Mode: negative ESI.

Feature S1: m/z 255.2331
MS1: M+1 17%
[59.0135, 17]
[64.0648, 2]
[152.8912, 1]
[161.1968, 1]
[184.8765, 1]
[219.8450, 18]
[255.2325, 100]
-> C16H31O2-; most likely C16H32O2 as [M-H]-. No structure assigned. It comes off at 3.9 min. Energy setting: 35.

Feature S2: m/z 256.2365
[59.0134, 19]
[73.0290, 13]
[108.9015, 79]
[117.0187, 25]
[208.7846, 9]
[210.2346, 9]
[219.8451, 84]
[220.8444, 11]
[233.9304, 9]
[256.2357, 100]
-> Composition C16H31O2-; not identified further. The selected precursor is its M+1 isotope peak. The spectrum may be mixed. It comes off at 3.9 min. Energy setting: 35.

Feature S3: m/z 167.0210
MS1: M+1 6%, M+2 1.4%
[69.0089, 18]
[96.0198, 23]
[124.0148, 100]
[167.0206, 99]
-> Likely Uric acid, O=c1[nH]c(=O)c2[nH]c(O)nc2[nH]1 (C5H4N4O3, [M-H]-). It comes off at 3.9 min. Energy setting: 35.
Annotated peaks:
- 167.0206 = C5H3N4O3- precursor
- 124.0148 = C4H2N3O2- (loss of HNCO)
- 96.0198 = C3H2N3O- (loss of C2HNO2)
- 69.0089 = C2HN2O- (loss of C3H2N2O2)
Possible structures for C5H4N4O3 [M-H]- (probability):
- Uric acid, O=c1[nH]c(=O)c2[nH]c(O)nc2[nH]1, p=72%
- not listed, p=28%

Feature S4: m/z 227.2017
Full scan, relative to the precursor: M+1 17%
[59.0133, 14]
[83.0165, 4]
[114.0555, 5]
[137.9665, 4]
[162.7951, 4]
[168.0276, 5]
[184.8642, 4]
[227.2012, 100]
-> Composition C14H27O2-; not identified further. It comes off at 3.9 min. Energy setting: 35.

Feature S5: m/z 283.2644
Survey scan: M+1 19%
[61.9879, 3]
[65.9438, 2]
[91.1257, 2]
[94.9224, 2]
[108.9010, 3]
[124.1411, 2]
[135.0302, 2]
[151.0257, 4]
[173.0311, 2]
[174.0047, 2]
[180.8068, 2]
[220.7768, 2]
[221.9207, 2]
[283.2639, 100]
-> Tentative composition C18H35O2-. It comes off at 3.9 min. Energy setting: 35.

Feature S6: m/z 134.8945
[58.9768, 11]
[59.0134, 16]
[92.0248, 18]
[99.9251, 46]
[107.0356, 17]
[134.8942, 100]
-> Not annotated. It comes off at 3.9 min. Energy setting: 35.

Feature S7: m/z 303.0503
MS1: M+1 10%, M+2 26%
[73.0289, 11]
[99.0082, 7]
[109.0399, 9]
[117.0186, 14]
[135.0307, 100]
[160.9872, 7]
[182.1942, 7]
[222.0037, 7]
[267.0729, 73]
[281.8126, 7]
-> Tentatively Inosine, O=c1nc[nH]c2c1ncn2C1OC(CO)C(O)C1O or a related isomer (C10H12N4O5, [M+Cl]-). It comes off at 3.9 min. Energy setting: 35.
Annotated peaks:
- 267.0729 = C10H11N4O5- (loss of HCl)
- 135.0307 = C5H3N4O-
- 117.0186 = C4H5O4-
- 109.0399 = C5H5N2O-
- 99.0082 = C4H3O3-
- 73.0289 = C3H5O2-
Possible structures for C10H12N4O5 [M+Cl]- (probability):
- Inosine, O=c1nc[nH]c2c1ncn2C1OC(CO)C(O)C1O, p=29%
- Allopurinol riboside, OCC1OC(n2ncc3c(O)ncnc32)C(O)C1O, p=7%
- 2-(hydroxymethyl)-5-(7H-purin-6-yloxy)oxolane-3,4-diol, OCC1OC(Oc2ncnc3nc[nH]c23)C(O)C1O, p=3%
- not listed, p=61%

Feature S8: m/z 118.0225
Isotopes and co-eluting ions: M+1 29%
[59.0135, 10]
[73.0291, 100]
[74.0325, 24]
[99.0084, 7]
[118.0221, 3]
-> C4H5O4-; most likely C4H6O4 as [M-H]-. No structure assigned. The selected precursor is its M+1 isotope peak. It comes off at 3.9 min. Energy setting: 35.

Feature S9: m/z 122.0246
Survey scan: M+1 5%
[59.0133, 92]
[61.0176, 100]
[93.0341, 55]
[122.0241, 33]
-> Tentative composition C6H4NO2-. A better scan would help confirm this. It comes off at 4.0 min. Energy setting: 35.

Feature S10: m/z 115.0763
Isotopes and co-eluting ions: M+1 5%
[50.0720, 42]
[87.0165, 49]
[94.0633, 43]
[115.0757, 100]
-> Tentative composition C6H11O2-. Much of the strong signal is not assigned to this ion. It comes off at 4.0 min. Energy setting: 35.

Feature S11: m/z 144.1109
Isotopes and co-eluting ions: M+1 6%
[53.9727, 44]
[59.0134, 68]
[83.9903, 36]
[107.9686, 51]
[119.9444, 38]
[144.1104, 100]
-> Composition C8H15O2-; not identified further. The selected precursor is its M+1 isotope peak. It comes off at 4.0 min. Energy setting: 35.

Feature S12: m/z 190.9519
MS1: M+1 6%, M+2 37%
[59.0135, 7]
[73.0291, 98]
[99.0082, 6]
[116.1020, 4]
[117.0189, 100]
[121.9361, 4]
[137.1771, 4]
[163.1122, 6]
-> Unknown. It comes off at 4.0 min. Energy setting: 35.

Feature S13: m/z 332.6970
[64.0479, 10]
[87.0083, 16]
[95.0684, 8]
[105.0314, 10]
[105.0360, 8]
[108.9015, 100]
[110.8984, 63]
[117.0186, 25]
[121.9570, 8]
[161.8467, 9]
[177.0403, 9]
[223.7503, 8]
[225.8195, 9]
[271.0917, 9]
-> Likely inorganic or metal-containing ion. A better scan would help confirm this. It comes off at 4.0 min. Energy setting: 35.

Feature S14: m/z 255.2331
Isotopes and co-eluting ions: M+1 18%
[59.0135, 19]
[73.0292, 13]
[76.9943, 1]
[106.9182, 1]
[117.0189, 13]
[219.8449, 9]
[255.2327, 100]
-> C16H31O2-; most likely C16H32O2 as [M-H]-. No structure assigned. It comes off at 4.0 min. Energy setting: 35.
Annotated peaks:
- 255.2327 = C16H31O2- precursor
- 73.0292 = C3H5O2-
- 59.0135 = C2H3O2-
Possible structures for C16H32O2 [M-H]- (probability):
- Palmitic acid, CCCCCCCCCCCCCCCC(=O)O, p=15%
- 2,3-dimethyltetradecanoic acid, CCCCCCCCCCCC(C)C(C)C(=O)O, p=4%
- 2,6,10-trimethyltridecanoic acid, CCCC(C)CCCC(C)CCCC(C)C(=O)O, p=3%
- not listed, p=78%

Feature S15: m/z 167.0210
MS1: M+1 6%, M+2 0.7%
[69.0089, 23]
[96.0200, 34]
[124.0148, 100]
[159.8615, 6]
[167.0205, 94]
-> Likely Uric acid, O=c1[nH]c(=O)c2[nH]c(O)nc2[nH]1 (C5H4N4O3, [M-H]-). A better scan would help confirm this. It comes off at 4.0 min. Energy setting: 35.
Annotated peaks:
- 167.0205 = C5H3N4O3- precursor
- 124.0148 = C4H2N3O2- (loss of HNCO)
- 96.0200 = C3H2N3O- (loss of C2HNO2)
- 69.0089 = C2HN2O- (loss of C3H2N2O2)
Possible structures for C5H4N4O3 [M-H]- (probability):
- Uric acid, O=c1[nH]c(=O)c2[nH]c(O)nc2[nH]1, p=85%
- not listed, p=15%

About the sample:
Organism or sample type: Vibrio cholerae
MS platform: Thermo Fusion Orbitrap
Strain: N16961 background
Material: bacterial cells
Method: hilic neg
This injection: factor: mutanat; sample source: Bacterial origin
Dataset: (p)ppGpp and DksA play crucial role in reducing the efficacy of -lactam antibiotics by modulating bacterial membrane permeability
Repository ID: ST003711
